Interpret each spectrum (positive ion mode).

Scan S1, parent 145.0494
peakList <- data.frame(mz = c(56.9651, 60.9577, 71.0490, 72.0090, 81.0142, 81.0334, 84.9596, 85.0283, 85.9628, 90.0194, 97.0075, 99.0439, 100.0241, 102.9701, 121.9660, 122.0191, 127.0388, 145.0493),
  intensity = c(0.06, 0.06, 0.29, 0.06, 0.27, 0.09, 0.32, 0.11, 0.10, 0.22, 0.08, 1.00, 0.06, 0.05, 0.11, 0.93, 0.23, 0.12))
Precursor loses H2O to 127.0388, CH2O2 to 99.0439, C2H4O2 to 85.0283, C2H2O3 to 71.0490. Ion formula probably C6H9O4+. Much of the strong signal is not assigned to this ion. RT 0.7 min.

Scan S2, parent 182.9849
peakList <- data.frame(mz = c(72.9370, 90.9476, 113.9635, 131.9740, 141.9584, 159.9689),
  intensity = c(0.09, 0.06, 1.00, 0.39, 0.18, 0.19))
Reads as inorganic or metal-containing ion. RT 2.2 min.

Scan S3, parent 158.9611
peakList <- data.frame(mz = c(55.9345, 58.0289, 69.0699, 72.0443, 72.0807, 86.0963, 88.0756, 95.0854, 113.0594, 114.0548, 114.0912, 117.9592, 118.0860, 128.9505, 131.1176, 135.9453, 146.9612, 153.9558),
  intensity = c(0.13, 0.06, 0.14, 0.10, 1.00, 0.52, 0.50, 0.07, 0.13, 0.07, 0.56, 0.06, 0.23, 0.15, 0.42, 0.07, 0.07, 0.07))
Reads as inorganic or metal-containing ion. A better scan would help confirm this. RT 2.9 min.

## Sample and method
Organism or sample type: Nicotiana benthamiana
Mass spectrometer: Q Exactive
Genotype: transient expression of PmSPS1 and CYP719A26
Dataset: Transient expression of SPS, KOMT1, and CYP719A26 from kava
Keywords: PmCYP719A26, kava
Accession: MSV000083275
